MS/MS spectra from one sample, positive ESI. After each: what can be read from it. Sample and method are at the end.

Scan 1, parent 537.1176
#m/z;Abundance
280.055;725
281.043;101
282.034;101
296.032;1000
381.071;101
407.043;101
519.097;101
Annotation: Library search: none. Formula candidates: C26H26NaO9S+ (91% of fragment height). Elutes at 271 s.

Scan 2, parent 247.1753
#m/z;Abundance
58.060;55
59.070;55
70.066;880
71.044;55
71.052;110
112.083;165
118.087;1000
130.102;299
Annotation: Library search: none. No confident formula. Small ions: 118.087 C5H12NO2+, 70.066 C4H8N+. Elutes at 268 s.

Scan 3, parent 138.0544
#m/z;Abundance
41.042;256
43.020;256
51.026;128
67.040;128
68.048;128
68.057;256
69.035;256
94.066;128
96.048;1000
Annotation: Composition C7H8NO2+; not identified further. A better scan would help confirm this. Some main peaks are unassigned, so the spectrum may be mixed. Elutes at 270 s.

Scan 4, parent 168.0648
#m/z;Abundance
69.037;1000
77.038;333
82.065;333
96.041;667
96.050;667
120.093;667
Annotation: Composition C8H10NO3+; not identified further. A better scan would help confirm this. Some main peaks are unassigned, so the spectrum may be mixed. Elutes at 270 s.

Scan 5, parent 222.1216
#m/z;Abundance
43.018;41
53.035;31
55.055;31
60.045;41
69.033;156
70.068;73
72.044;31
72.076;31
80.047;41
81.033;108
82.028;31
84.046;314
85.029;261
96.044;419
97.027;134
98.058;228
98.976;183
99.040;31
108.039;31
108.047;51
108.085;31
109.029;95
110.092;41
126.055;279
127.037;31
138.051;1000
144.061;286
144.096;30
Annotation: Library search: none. No confident formula. Small ions: 85.029 C4H5O2+, 84.046 C4H6NO+. The spectrum may be mixed. Elutes at 272 s.

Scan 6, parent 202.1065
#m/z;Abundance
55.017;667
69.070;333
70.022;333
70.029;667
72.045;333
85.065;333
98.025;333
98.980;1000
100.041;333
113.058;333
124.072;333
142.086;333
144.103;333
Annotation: Composition C9H16NO4+; not identified further. (p = 0.92). Elutes at 271 s.
Candidates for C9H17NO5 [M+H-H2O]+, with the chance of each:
  pantothenic acid, CC(C)(CO)C(O)C(=O)NCCC(=O)O 30%
  something else 70%
Assigned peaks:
  55.017 = C3H3O+ (loss of C6H13NO3)
  69.070 = C5H9+ (loss of C4H7NO4)
  70.029 = C3H4NO+ (loss of C6H12O3)
  72.045 = C3H6NO+ (loss of C6H10O3)
  85.065 = C5H9O+ (loss of C4H7NO3)
  98.025 = C4H4NO2+ (loss of C5H12O2)
  142.086 = C7H12NO2+ (loss of C2H4O2)
  144.103 = C7H14NO2+ (loss of C2H2O2)

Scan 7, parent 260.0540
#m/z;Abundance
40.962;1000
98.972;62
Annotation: Ion formula probably C8H15KNO6+. Another ion of the same compound would help confirm this. Some main peaks are unassigned, so the spectrum may be mixed. Elutes at 269 s.

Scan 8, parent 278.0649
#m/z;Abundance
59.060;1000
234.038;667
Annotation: Likely Dihydrobiopterin, CC(O)C(O)C1=Nc2c([nH]c(N)nc2=O)NC1 or a close isomer (C9H13N5O3, [M+K]+). Another ion of the same compound would help confirm this. (p = 0.75). Elutes at 270 s.
Assigned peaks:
  59.060 = C2H7N2+
  234.038 = C7H9KN5O2+ (loss of C2H4O)

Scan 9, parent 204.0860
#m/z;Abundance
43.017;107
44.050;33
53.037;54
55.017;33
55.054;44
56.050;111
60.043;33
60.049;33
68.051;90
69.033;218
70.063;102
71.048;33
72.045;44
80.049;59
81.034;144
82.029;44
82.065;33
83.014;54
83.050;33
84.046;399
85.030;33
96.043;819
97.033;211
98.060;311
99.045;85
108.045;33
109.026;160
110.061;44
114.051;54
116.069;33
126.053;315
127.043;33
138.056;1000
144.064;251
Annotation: Composition C8H14NO5+; not identified further. Another ion of the same compound would help confirm this. Elutes at 272 s.

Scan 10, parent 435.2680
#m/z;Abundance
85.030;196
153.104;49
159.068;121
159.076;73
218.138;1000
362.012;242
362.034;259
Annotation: Composition C20H39N2O8+; not identified further. A better scan would help confirm this. (p = 0.96). Elutes at 271 s.
Assigned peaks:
  159.076 = C6H11N2O3+
  218.138 = C10H20NO4+

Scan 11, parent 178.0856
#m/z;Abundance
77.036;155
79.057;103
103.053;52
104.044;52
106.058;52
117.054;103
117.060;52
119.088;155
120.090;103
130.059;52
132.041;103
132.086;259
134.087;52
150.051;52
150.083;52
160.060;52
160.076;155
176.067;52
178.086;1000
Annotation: Ion formula probably C10H12NO2+. Elutes at 268 s.

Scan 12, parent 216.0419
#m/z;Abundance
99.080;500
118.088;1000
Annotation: Ion formula probably C10H11KNO2+. Another ion of the same compound would help confirm this. Some main peaks are unassigned, so the spectrum may be mixed. Elutes at 268 s.

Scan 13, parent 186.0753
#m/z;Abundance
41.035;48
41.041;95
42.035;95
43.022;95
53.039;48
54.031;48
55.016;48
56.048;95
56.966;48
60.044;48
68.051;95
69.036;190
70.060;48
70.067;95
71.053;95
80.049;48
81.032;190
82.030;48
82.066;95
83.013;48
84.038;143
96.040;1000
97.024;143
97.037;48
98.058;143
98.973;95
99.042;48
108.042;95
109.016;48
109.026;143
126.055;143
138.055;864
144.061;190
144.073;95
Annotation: Composition C8H12NO4+; not identified further. Another ion of the same compound would help confirm this. Some main peaks are unassigned, so the spectrum may be mixed. Elutes at 270 s.

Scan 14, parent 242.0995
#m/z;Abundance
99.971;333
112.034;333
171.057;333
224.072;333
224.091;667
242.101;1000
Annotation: Ion formula probably C9H17NNaO5+. Elutes at 272 s.

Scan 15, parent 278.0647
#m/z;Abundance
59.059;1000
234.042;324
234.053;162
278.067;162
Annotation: Likely Dihydrobiopterin, CC(O)C(O)C1=Nc2c([nH]c(N)nc2=O)NC1 or a close isomer (C9H13N5O3, [M+K]+). Another ion of the same compound would help confirm this. (p = 0.77). Elutes at 269 s.
Assigned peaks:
  59.059 = C2H7N2+
  278.067 = precursor

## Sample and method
Source: Homo sapiens
Instrument: ABI Sciex 6600 TripleTOF
Material: Cultured cells
Genotype: circLARP2 knockout
Strain: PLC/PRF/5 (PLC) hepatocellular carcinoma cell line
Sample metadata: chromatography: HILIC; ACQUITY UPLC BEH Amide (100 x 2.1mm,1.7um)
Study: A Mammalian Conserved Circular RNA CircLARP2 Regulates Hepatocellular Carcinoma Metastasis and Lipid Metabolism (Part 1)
